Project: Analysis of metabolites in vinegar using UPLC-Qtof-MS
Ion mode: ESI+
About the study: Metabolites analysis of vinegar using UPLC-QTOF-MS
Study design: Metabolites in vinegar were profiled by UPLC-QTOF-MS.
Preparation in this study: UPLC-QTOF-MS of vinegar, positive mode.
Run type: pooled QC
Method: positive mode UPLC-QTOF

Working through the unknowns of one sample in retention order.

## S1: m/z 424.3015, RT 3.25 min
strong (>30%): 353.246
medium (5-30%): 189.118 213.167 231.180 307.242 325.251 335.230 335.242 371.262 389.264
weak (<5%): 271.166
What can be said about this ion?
[M+NH4]+ of C24H38O5, probably 3-alpha-7-beta-12-keto, CC(CCC(=O)O)C1CCC2C3C(O)CC4CC(O)CCC4(C)C3CC(=O)C12C. Likely class: Steroids and steroid derivatives.
Ranked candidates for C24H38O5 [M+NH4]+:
  0.79 3-alpha-7-beta-12-keto, CC(CCC(=O)O)C1CCC2C3C(O)CC4CC(O)CCC4(C)C3CC(=O)C12C
  0.05 CC(CCC(=O)O)C1CC(=O)C2C3CCC4CC(O)CCC4(C)C3CC(O)C12C
  0.04 3alpha,12beta-Dihydroxy-11-oxo-5beta-cholan-24-oic Acid, CC(CCC(=O)O)C1CCC2C3CCC4CC(O)CCC4(C)C3C(=O)C(O)C12C
  0.12 something else
Annotated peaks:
  307.242 C23H31+
  325.251 C23H33O+ loss of CH9NO4
  353.246 C24H33O2+ loss of H9NO3
  389.264 C24H37O4+ loss of H2O + NH3

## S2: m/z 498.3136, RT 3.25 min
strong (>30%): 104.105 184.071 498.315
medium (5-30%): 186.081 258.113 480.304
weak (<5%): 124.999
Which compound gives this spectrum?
A weak lead: LPC 15:0;O, C23H48NO8P, [M+H]+. A better scan would help confirm this.
Annotated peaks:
  104.105 C5H14NO+
  124.999 C2H6O4P+
  184.071 C5H15NO4P+
  480.304 C23H47NO7P+ loss of H2O
  498.315 precursor

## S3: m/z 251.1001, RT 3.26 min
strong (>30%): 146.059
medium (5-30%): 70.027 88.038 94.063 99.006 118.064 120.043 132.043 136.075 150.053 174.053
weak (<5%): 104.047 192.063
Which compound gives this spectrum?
[M+H]+ of C12H14N2O4, probably 2-acetamido-4-(2-aminophenyl)-4-oxobutanoic acid, CC(=O)NC(CC(=O)c1ccccc1N)C(=O)O. Likely class: Organooxygen compounds.
Ranked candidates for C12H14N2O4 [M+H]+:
  0.84 2-acetamido-4-(2-aminophenyl)-4-oxobutanoic acid, CC(=O)NC(CC(=O)c1ccccc1N)C(=O)O
  0.16 something else
Annotated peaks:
  70.027 C3H4NO+
  88.038 C3H6NO2+
  94.063 C6H8N+
  99.006 C4H3O3+
  104.047 C7H6N+
  118.064 C8H8N+
  120.043 C7H6NO+
  132.043 C8H6NO+
  136.075 C8H10NO+
  146.059 C9H8NO+
  150.053 C8H8NO2+
  174.053 C10H8NO2+ loss of C2H7NO2
  192.063 C10H10NO3+ loss of C2H5NO

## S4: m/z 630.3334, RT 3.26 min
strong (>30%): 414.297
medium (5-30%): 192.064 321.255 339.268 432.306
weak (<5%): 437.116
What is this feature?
Ranked ion formulas (unconfirmed): C27H52NO15+ (score 0.09, explains 94%).

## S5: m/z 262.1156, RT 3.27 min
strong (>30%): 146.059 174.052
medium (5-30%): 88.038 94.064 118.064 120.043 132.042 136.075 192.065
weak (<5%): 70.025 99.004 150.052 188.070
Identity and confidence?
Ion formula probably C13H16N3O3+.
Annotated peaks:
  88.038 C3H6NO2+
  94.064 C6H8N+
  118.064 C8H8N+
  120.043 C7H6NO+
  132.042 C8H6NO+
  136.075 C8H10NO+
  146.059 C9H8NO+
  150.052 C8H8NO2+
  174.052 C10H8NO2+ loss of C3H8N2O
  192.065 C10H10NO3+ loss of C3H6N2

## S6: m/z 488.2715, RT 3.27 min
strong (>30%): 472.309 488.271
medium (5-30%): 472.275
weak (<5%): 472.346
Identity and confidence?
Ion formula probably C26H43KNO5+. This ion alone may not settle the call. Some main peaks are unassigned, so the spectrum may be mixed.

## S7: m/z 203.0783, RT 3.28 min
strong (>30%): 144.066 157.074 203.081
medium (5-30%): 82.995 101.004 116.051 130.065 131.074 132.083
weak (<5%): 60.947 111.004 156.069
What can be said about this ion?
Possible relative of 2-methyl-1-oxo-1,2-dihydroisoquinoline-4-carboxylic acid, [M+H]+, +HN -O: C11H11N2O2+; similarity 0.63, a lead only. Ranked ion formulas (unconfirmed): C11H11N2O2+ (score 0.71, explains 63%). If right, neutral C11H10N2O2, [M+H]+. If C11H11N2O2+: fragment formulas: 157.074 C10H9N2+, 130.065 C9H8N+. Mass differences fit CH2O2 to 157.074.

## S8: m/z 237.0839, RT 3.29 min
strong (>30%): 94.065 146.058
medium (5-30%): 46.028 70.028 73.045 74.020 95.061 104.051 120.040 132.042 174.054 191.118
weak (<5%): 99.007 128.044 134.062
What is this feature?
[M+H]+ of C11H12N2O4; a weak lead is Formylkynurenine, NC(CC(=O)c1ccccc1NC=O)C(=O)O or something close to it.
Ranked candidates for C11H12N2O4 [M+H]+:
  0.33 Formylkynurenine, NC(CC(=O)c1ccccc1NC=O)C(=O)O
  0.05 4-(2-aminophenyl)-2-formamido-4-oxobutanoic acid, Nc1ccccc1C(=O)CC(NC=O)C(=O)O
  0.62 something else
Annotated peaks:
  46.028 CH4NO+
  70.028 C3H4NO+
  94.065 C6H8N+
  95.061 C5H7N2+
  132.042 C8H6NO+
  146.058 C9H8NO+ loss of C2H5NO3
  174.054 C10H8NO2+ loss of CH5NO2

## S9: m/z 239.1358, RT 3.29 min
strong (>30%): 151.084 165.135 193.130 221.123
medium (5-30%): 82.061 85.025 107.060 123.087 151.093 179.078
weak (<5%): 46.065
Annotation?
Mass differences fit CH2O2 to 193.130, C2H2O3 to 165.135.

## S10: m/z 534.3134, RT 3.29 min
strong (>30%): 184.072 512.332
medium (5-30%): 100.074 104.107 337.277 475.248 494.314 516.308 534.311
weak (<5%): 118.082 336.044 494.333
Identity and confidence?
Ion formula C26H49NO8P+; adduct and structure open. A better scan would help confirm this. Some main peaks are unassigned, so the spectrum may be mixed.

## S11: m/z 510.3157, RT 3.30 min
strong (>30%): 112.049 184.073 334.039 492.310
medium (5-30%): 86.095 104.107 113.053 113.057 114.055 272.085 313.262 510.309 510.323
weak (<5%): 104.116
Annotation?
Ion formula probably C24H49NO8P+.

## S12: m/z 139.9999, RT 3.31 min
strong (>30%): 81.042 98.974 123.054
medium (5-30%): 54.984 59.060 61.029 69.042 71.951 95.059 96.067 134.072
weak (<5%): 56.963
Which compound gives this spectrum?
Small ions: 61.029 C2H5O2+.

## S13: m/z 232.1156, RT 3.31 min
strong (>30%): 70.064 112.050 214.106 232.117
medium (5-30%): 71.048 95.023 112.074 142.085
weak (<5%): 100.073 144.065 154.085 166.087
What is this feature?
Ion formula C10H18NO5+; adduct and structure open. A better scan would help confirm this.
Annotated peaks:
  70.064 C4H8N+
  71.048 C4H7O+
  112.074 C6H10NO+
  142.085 C7H12NO2+ loss of C3H6O3
  154.085 C8H12NO2+ loss of C2H6O3
  214.106 C10H16NO4+ loss of H2O
  232.117 precursor

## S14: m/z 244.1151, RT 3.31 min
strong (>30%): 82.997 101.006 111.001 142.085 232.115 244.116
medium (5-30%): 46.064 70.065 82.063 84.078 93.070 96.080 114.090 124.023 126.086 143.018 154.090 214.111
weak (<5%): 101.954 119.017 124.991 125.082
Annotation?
Small ions: 70.065 C4H8N+, 46.064 C2H8N+.

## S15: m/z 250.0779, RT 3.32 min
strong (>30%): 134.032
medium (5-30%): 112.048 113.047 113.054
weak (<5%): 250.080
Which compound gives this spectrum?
Ion C9H13N3NaO4+, likely [M+Na]+ of C9H13N3O4; structure open.
Ranked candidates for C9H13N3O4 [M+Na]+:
  0.34 Deoxycytidine, N=c1ccn(C2CC(O)C(CO)O2)c(O)n1
  0.03 Nc1ccn(C2OC(CO)CC2O)c(=O)n1
  0.63 something else
Annotated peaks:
  134.032 C4H5N3NaO+
  250.080 precursor

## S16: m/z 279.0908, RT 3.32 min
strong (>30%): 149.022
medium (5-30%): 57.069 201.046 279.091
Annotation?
Ion formula C18H16OP+; adduct and structure open. Some main peaks are unassigned, so the spectrum may be mixed.

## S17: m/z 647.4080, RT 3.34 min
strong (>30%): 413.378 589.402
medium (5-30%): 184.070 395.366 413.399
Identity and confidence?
Ranked ion formulas (unconfirmed): C37H59O9+ (score 0.11, explains 100%).

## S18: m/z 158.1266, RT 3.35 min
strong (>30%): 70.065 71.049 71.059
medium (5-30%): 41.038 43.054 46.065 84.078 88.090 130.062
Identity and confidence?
Ion C7H16N3O+, likely [M+H]+ of C7H15N3O; structure open.
Annotated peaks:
  41.038 C3H5+
  43.054 C3H7+
  46.065 C2H8N+
  70.065 C4H8N+ loss of C3H8N2O
  71.049 C4H7O+ loss of C3H9N3
  71.059 C3H7N2+ loss of C4H9NO

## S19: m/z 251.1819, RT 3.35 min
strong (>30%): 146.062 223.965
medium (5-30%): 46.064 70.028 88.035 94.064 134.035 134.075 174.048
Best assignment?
Small ions: 70.028 C3H4NO+, 46.064 C2H8N+.

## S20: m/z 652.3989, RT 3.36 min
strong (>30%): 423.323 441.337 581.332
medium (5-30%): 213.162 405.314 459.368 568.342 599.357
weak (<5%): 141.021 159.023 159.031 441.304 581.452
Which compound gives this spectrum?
Ranked ion formulas (unconfirmed): C35H58NO10+ (score 0.11, explains 94%); C42H54NO5+ (score 0.09, explains 94%).

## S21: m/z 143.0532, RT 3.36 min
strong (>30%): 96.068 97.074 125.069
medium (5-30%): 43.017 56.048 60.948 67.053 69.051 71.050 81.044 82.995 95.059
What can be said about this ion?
Small ions: 43.017 C2H3O+.

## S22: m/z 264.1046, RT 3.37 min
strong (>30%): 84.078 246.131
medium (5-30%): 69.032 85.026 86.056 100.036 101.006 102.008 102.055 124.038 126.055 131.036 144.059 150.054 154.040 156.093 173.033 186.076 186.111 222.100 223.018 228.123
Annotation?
Small ions: 102.055 C4H8NO2+, 84.078 C5H10N+.
